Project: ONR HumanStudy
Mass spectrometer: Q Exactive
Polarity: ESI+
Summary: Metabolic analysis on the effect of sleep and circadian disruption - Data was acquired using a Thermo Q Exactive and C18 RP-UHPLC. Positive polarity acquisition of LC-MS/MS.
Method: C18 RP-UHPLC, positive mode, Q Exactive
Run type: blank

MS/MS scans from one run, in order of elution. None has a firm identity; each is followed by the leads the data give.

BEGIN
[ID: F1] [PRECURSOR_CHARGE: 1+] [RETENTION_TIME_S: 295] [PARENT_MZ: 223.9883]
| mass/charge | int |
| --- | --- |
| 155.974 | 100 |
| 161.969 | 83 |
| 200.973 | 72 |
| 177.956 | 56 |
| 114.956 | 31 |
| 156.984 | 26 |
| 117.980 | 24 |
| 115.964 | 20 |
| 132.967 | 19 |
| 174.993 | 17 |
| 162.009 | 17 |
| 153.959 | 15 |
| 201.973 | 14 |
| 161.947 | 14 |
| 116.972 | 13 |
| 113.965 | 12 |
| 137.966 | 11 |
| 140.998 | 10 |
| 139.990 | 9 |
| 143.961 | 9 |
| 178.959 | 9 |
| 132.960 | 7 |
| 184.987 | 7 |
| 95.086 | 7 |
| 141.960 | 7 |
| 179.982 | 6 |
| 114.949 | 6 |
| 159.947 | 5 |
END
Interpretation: Reads as inorganic or metal-containing ion. A better scan would help confirm this. Estimated probability 0.78.

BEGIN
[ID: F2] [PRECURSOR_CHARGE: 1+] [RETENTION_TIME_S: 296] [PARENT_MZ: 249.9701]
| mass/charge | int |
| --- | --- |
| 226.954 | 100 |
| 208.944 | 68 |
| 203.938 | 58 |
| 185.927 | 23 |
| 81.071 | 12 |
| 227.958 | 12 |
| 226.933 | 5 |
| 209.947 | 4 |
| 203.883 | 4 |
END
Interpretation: Reads as inorganic or metal-containing ion. Estimated probability 0.80.

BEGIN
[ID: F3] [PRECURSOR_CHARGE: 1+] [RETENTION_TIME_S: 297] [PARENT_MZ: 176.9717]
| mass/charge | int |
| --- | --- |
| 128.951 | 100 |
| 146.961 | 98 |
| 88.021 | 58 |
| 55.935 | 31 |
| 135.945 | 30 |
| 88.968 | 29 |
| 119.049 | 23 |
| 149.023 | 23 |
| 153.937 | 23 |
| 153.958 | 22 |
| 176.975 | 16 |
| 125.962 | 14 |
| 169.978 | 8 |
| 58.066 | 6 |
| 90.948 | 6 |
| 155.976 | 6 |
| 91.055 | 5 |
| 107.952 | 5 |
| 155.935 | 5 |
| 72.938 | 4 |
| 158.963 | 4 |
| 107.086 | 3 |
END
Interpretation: Reads as inorganic or metal-containing ion. Estimated probability 0.80.

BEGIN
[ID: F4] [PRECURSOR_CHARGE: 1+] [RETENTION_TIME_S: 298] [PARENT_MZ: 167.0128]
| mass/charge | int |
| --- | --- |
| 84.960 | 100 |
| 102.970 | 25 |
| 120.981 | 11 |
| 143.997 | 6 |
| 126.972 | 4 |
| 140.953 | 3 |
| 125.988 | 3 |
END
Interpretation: Reads as inorganic or metal-containing ion. Estimated probability 0.80.

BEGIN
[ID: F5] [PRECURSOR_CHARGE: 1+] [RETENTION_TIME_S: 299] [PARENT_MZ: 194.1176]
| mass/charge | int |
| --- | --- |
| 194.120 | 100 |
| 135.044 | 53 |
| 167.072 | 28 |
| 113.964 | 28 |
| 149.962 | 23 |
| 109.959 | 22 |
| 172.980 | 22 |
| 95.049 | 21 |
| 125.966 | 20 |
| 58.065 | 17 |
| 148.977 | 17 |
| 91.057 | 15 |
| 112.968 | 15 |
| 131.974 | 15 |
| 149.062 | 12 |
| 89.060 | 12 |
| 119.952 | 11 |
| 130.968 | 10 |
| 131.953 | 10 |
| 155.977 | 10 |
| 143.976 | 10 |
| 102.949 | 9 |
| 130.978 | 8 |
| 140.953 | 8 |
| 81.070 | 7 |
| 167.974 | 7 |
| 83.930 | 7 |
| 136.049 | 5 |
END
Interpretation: Precursor loses C3H9N to 135.044. No confident formula. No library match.

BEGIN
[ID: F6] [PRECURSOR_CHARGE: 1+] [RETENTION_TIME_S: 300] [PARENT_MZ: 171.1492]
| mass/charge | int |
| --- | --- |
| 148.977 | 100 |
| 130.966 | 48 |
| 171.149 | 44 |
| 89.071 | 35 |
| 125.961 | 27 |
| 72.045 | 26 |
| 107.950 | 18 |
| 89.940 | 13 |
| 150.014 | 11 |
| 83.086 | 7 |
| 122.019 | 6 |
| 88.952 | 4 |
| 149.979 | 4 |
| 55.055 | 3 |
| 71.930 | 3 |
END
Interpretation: Best ion formula, uncertain: C9H19N2O+. Much of the strong signal is not assigned to this ion.

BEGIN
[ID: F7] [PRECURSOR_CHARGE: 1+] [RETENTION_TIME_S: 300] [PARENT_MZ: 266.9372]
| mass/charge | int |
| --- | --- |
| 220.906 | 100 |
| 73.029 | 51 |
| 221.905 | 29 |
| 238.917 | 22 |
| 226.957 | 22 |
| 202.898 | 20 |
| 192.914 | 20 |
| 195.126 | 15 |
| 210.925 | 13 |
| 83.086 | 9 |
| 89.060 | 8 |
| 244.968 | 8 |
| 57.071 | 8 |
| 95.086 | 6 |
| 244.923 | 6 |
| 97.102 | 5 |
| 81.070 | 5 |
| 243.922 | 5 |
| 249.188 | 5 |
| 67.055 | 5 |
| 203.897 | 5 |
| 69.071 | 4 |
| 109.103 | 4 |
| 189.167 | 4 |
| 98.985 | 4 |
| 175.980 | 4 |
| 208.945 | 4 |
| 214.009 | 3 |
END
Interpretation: Reads as inorganic or metal-containing ion. Estimated probability 0.80.

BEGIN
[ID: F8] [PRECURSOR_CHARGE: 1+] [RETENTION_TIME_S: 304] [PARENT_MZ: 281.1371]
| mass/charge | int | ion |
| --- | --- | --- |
| 133.065 | 100 | C9H9O+ loss of C6H12O4 |
| 242.284 | 71 |  |
| 57.070 | 21 | C4H9+ |
| 71.086 | 14 | C5H11+ |
| 134.068 | 12 |  |
| 85.101 | 12 | C6H13+ loss of C9H8O5 |
| 69.071 | 11 | C5H9+ |
| 95.086 | 10 | C7H11+ loss of C8H10O5 |
| 81.070 | 7 | C6H9+ |
| 83.086 | 7 | C6H11+ loss of C9H10O5 |
| 97.102 | 7 | C7H13+ loss of C8H8O5 |
| 219.175 | 5 |  |
| 150.029 | 4 |  |
| 107.086 | 3 |  |
| 240.271 | 3 |  |
| 123.081 | 3 |  |
| 55.055 | 3 |  |
END
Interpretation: Best ion formula, uncertain: C15H21O5+. A better scan would help confirm this. Estimated probability 0.77.

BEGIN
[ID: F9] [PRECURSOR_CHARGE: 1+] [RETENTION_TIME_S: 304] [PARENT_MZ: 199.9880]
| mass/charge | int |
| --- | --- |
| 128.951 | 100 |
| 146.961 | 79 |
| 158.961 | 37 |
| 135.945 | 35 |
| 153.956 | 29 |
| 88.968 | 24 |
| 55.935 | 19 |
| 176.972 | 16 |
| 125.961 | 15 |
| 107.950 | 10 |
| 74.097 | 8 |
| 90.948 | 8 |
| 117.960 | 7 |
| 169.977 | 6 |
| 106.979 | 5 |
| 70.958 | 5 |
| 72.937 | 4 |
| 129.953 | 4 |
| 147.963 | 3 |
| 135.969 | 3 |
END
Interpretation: Reads as inorganic or metal-containing ion. Estimated probability 0.80.

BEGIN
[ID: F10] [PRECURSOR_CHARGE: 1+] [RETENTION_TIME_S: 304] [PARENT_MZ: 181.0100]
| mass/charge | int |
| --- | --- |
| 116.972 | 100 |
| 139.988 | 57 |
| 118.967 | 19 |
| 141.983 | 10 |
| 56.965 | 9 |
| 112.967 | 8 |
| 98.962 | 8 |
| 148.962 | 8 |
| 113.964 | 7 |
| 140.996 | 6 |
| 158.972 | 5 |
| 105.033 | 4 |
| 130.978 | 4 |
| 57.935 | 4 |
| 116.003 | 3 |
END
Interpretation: Reads as inorganic or metal-containing ion. Estimated probability 0.80.

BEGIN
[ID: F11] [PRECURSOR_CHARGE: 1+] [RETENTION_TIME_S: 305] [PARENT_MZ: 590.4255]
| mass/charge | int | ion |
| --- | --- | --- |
| 89.060 | 100 |  |
| 133.086 | 59 |  |
| 71.086 | 43 | C5H11+ |
| 121.066 | 34 |  |
| 291.236 | 29 |  |
| 247.209 | 25 |  |
| 85.102 | 21 | C6H13+ |
| 177.114 | 10 |  |
| 57.071 | 10 | C4H9+ |
| 165.093 | 7 |  |
| 147.081 | 6 | C10H11O+ |
| 207.927 | 6 |  |
| 534.503 | 6 |  |
| 121.058 | 6 |  |
| 60.955 | 5 |  |
| 55.922 | 4 |  |
END
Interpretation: Tentatively CCCCCCCCCc1ccc(OCCOCCOCCOCCOCCOCCOCCOCCO)cc1 or a related isomer (C31H56O9, [M+NH4]+). Estimated probability 0.53.
Chance of each structure for C31H56O9 [M+NH4]+: CCCCCCCCCc1ccc(OCCOCCOCCOCCOCCOCCOCCOCCO)cc1 (42%); CCCCCCC(C)(C)c1ccc(OCCOCCOCCOCCOCCOCCOCCOCCO)cc1 (7%); CCC(C)CCC(CC)c1ccc(OCCOCCOCCOCCOCCOCCOCCOCCO)cc1 (3%); something else (48%)

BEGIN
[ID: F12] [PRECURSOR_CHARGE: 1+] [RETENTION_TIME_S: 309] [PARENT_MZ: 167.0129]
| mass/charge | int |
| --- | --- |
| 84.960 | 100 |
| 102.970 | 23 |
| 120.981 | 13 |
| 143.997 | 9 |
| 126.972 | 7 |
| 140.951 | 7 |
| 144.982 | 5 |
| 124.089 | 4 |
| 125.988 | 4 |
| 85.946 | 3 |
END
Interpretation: Reads as inorganic or metal-containing ion. Estimated probability 0.80.

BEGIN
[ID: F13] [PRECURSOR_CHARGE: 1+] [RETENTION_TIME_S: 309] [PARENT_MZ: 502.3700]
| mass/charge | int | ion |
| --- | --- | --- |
| 89.060 | 100 |  |
| 133.086 | 65 |  |
| 121.065 | 49 | C8H9O+ |
| 71.086 | 42 | C5H11+ |
| 165.093 | 32 |  |
| 359.213 | 27 |  |
| 85.102 | 25 | C6H13+ |
| 291.235 | 23 |  |
| 57.071 | 22 | C4H9+ |
| 247.208 | 12 |  |
| 177.114 | 9 |  |
| 147.082 | 9 | C10H11O+ |
| 87.044 | 8 | C4H7O2+ |
| 360.212 | 6 |  |
| 209.118 | 6 | C12H17O3+ |
| 228.799 | 5 |  |
| 64.974 | 5 |  |
| 79.986 | 5 |  |
END
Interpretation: Tentatively CCCCCCCCCc1ccc(OCCOCCOCCOCCOCCOCCO)cc1 or a related isomer (C27H48O7, [M+NH4]+). Estimated probability 0.51.
Chance of each structure for C27H48O7 [M+NH4]+: CCCCCCC(C)(C)c1ccc(OCCOCCOCCOCCOCCOCCO)cc1 (21%); CCCCCCCCCc1ccc(OCCOCCOCCOCCOCCOCCO)cc1 (14%); something else (65%)

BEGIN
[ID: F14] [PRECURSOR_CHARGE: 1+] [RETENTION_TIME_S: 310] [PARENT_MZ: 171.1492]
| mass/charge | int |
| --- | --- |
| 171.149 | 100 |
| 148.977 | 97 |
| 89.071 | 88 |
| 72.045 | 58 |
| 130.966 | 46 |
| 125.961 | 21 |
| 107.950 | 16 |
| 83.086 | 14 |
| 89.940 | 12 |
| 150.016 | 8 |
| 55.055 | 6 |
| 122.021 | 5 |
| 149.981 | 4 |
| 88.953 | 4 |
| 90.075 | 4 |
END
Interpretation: Best ion formula, uncertain: C9H19N2O+.

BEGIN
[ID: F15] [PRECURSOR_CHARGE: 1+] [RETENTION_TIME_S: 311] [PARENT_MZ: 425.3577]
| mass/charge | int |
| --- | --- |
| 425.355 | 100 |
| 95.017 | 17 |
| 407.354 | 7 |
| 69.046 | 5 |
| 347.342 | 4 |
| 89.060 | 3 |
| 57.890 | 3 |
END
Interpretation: No confident formula. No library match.

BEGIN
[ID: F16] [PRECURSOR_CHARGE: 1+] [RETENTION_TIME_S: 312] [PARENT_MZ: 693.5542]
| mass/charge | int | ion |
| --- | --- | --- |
| 552.535 | 100 | C35H70NO3+ loss of C2H8NO4P |
| 553.541 | 44 |  |
| 326.310 | 12 |  |
| 81.070 | 9 | C6H9+ |
| 95.086 | 9 | C7H11+ |
| 67.055 | 7 | C5H7+ |
| 69.070 | 7 | C5H9+ |
| 109.102 | 7 | C8H13+ |
| 461.703 | 6 |  |
| 186.989 | 6 |  |
| 415.993 | 6 |  |
| 288.157 | 6 | C10H27NO6P+ |
| 192.070 | 6 |  |
| 60.999 | 5 |  |
| 60.045 | 4 | C2H6NO+ |
END
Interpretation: C37H78N2O7P+; most likely C37H77N2O7P as [M+H]+. No structure assigned. Estimated probability 0.88.

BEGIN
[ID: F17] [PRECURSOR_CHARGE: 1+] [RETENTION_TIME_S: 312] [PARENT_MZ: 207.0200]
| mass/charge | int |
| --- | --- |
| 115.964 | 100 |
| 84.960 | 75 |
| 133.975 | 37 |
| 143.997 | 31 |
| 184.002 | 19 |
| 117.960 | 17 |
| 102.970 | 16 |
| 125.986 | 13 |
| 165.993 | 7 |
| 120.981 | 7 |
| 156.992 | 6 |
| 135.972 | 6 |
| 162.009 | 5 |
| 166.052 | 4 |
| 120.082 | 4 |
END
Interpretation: Reads as inorganic or metal-containing ion. Estimated probability 0.80.

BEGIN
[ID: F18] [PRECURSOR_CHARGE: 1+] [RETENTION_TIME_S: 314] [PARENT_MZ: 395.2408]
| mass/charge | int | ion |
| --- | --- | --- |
| 395.240 | 100 | C20H36NaO6+ precursor |
| 349.234 | 43 | C19H34NaO4+ loss of CH2O2 |
| 119.087 | 13 |  |
| 303.228 | 13 | C18H32NaO2+ loss of C2H4O4 |
| 350.237 | 12 |  |
| 379.314 | 6 |  |
| 304.236 | 3 |  |
| 349.194 | 3 |  |
END
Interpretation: Best ion formula, uncertain: C20H36NaO6+. A better scan would help confirm this. Estimated probability 0.72.

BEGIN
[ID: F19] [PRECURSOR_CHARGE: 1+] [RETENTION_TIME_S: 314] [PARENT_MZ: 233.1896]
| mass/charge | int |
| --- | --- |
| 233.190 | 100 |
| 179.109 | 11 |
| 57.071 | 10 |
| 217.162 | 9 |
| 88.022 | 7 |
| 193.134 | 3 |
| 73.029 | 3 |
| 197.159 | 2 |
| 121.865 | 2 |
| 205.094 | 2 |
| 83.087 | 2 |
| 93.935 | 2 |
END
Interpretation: Ion formula C16H25O+; adduct and structure open. A better scan would help confirm this.
